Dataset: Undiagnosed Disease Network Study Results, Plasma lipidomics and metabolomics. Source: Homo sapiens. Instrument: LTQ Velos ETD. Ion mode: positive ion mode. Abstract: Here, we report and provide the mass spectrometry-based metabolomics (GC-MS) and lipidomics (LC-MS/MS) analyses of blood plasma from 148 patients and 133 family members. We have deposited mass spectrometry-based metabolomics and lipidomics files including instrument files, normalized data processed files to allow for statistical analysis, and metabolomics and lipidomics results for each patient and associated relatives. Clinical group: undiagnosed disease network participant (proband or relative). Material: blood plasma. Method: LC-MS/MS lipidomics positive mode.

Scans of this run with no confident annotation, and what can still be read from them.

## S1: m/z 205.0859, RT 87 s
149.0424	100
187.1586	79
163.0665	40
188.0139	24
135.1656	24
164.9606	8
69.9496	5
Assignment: Reads as siloxane background ion. This scan alone may not settle the call.

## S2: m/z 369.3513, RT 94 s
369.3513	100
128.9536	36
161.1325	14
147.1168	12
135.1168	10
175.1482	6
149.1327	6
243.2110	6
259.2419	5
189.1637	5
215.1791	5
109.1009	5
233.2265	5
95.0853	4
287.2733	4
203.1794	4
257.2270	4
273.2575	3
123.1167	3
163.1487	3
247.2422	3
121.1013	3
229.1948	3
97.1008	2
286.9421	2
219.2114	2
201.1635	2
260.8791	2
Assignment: Tentatively Cholesterol, CC(C)CCCC(C)C1CCC2C3CC=C4CC(O)CCC4(C)C3CCC12C (C27H46O, [M+H-H2O]+).
Peak assignments: 369.3513: C27H45+ precursor; 287.2733: C21H35+; 273.2575: C20H33+; 259.2419: C19H31+; 257.2270: C19H29+; 247.2422: C18H31+; 243.2110: C18H27+; 233.2265: C17H29+; 229.1948: C17H25+; 219.2114: C16H27+; 215.1791: C16H23+; 203.1794: C15H23+; 201.1635: C15H21+; 189.1637: C14H21+; 175.1482: C13H19+; 163.1487: C12H19+; 161.1325: C12H17+; 149.1327: C11H17+; 147.1168: C11H15+; 135.1168: C10H15+; 123.1167: C9H15+; 121.1013: C9H13+; 109.1009: C8H13+; 97.1008: C7H13+; 95.0853: C7H11+
Ranked candidates for C27H46O [M+H-H2O]+: 60% Cholesterol, CC(C)CCCC(C)C1CCC2C3CC=C4CC(O)CCC4(C)C3CCC12C; 40% something else

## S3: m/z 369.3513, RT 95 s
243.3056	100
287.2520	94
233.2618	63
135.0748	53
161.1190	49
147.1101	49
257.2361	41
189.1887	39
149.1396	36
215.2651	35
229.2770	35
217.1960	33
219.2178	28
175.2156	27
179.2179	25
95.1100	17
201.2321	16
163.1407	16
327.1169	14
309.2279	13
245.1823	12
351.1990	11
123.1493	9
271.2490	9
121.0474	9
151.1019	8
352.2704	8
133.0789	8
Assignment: Ion formula C27H45+; adduct and structure open. This scan alone may not settle the call. Some main peaks are unassigned, so the spectrum may be mixed.

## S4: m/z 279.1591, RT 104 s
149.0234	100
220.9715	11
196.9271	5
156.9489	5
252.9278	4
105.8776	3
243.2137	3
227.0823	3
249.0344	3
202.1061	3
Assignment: C16H23O4+; most likely C16H22O4 as [M+H]+. No structure assigned.
Peak assignments: 149.0234: C8H5O3+
Ranked candidates for C16H22O4 [M+H]+: 30% Dibutyl phthalate, CCCCOC(=O)c1ccccc1C(=O)OCCCC; 11% Diisobutyl phthalate, CC(C)COC(=O)c1ccccc1C(=O)OCC(C)C; 8% MEHP, CCCCC(CC)COC(=O)c1ccccc1C(=O)O; 5% Octyl hydrogen phthalate, CCCCCCCCOC(=O)c1ccccc1C(=O)O; 46% something else

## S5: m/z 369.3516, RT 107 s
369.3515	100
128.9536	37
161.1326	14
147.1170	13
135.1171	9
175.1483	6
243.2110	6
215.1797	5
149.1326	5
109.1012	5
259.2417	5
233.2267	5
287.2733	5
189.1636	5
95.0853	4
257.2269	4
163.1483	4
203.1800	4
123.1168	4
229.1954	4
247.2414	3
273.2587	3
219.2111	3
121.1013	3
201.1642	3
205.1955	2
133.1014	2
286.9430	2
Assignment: Tentatively Cholesterol, CC(C)CCCC(C)C1CCC2C3CC=C4CC(O)CCC4(C)C3CCC12C (C27H46O, [M+H-H2O]+). Class: Steroids and steroid derivatives.
Peak assignments: 369.3515: C27H45+ precursor; 287.2733: C21H35+; 273.2587: C20H33+; 259.2417: C19H31+; 257.2269: C19H29+; 247.2414: C18H31+; 243.2110: C18H27+; 233.2267: C17H29+; 229.1954: C17H25+; 219.2111: C16H27+; 215.1797: C16H23+; 205.1955: C15H25+; 203.1800: C15H23+; 201.1642: C15H21+; 189.1636: C14H21+; 175.1483: C13H19+; 163.1483: C12H19+; 161.1326: C12H17+; 149.1326: C11H17+; 147.1170: C11H15+; 135.1171: C10H15+; 133.1014: C10H13+; 123.1168: C9H15+; 121.1013: C9H13+; 109.1012: C8H13+; 95.0853: C7H11+
Ranked candidates for C27H46O [M+H-H2O]+: 59% Cholesterol, CC(C)CCCC(C)C1CCC2C3CC=C4CC(O)CCC4(C)C3CCC12C; 41% something else

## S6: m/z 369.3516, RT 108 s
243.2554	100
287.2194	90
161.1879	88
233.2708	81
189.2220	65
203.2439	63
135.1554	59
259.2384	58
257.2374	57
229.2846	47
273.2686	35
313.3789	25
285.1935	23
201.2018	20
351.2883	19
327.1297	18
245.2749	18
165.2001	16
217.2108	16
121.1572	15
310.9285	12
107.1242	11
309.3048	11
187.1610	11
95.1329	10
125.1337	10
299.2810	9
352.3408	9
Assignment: Ion formula C27H45+; adduct and structure open. This scan alone may not settle the call. Some main peaks are unassigned, so the spectrum may be mixed.

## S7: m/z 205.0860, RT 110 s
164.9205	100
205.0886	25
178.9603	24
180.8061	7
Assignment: Reads as inorganic or metal-containing ion. This scan alone may not settle the call.

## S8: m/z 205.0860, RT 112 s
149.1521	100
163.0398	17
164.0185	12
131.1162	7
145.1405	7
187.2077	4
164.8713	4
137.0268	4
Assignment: Ion formula probably C12H13O3+. This scan alone may not settle the call. Some main peaks are unassigned, so the spectrum may be mixed.

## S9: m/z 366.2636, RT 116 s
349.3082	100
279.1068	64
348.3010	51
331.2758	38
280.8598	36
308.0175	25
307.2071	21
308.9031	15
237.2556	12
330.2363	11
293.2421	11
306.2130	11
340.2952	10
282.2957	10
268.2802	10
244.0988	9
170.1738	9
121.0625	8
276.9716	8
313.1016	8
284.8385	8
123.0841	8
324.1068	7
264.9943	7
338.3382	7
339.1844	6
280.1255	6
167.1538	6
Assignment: Ion formula probably C21H36NO4+. This scan alone may not settle the call. Some main peaks are unassigned, so the spectrum may be mixed.

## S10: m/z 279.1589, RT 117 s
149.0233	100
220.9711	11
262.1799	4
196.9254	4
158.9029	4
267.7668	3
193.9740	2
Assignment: C16H23O4+; most likely C16H22O4 as [M+H]+. No structure assigned.
Peak assignments: 149.0233: C8H5O3+
Ranked candidates for C16H22O4 [M+H]+: 30% Dibutyl phthalate, CCCCOC(=O)c1ccccc1C(=O)OCCCC; 11% Diisobutyl phthalate, CC(C)COC(=O)c1ccccc1C(=O)OCC(C)C; 8% MEHP, CCCCC(CC)COC(=O)c1ccccc1C(=O)O; 5% Octyl hydrogen phthalate, CCCCCCCCOC(=O)c1ccccc1C(=O)O; 46% something else

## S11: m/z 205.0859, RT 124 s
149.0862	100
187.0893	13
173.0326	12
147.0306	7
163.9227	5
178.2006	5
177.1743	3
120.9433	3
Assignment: Ion formula probably C12H13O3+. This scan alone may not settle the call. Some main peaks are unassigned, so the spectrum may be mixed.

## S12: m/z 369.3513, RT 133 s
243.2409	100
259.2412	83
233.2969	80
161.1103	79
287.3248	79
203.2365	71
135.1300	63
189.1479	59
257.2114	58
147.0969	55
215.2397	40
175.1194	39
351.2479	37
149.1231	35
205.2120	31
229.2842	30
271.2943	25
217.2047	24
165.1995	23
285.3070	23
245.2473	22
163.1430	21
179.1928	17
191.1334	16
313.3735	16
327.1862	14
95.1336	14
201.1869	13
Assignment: Ion formula C27H45+; adduct and structure open. This scan alone may not settle the call. Some main peaks are unassigned, so the spectrum may be mixed.

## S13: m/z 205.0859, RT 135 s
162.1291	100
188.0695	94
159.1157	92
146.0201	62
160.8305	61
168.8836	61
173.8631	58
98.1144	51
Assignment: Ion formula probably C12H13O3+. This scan alone may not settle the call.

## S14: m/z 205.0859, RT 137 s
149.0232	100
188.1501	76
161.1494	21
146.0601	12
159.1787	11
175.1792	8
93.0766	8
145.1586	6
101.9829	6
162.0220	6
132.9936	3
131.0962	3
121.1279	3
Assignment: Ion formula probably C12H13O3+. This scan alone may not settle the call. Some main peaks are unassigned, so the spectrum may be mixed.

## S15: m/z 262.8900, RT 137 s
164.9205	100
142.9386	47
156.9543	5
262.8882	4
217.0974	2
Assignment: Reads as inorganic or metal-containing ion.

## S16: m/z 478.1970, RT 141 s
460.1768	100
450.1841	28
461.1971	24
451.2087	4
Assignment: Ion formula C26H28N3O6+; adduct and structure open. This scan alone may not settle the call. Some main peaks are unassigned, so the spectrum may be mixed.

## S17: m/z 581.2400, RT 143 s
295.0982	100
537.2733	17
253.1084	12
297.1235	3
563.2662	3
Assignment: Ion formula probably C33H33N4O6+. This scan alone may not settle the call.
Peak assignments: 295.0982: C19H11N4+; 253.1084: C14H13N4O+

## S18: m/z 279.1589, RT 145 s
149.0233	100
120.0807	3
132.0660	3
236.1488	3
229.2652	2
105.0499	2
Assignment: C16H23O4+; most likely C16H22O4 as [M+H]+. No structure assigned. This scan alone may not settle the call.
Peak assignments: 149.0233: C8H5O3+
Ranked candidates for C16H22O4 [M+H]+: 25% Dibutyl phthalate, CCCCOC(=O)c1ccccc1C(=O)OCCCC; 7% Diisobutyl phthalate, CC(C)COC(=O)c1ccccc1C(=O)OCC(C)C; 6% Octyl hydrogen phthalate, CCCCCCCCOC(=O)c1ccccc1C(=O)O; 62% something else

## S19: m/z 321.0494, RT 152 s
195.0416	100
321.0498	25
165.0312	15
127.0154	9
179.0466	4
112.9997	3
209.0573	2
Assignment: Candidate ion formulas, none certain: C8H19O9P2+ (95% of fragment height); C14H15ClNaO5+ (95% of fragment height). If right, neutral C8H18O9P2, [M+H]+. Under C8H19O9P2+: peaks explained: 195.0416 C6H12O5P+, 165.0312 C5H10O4P+, 127.0154 C2H8O4P+. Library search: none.
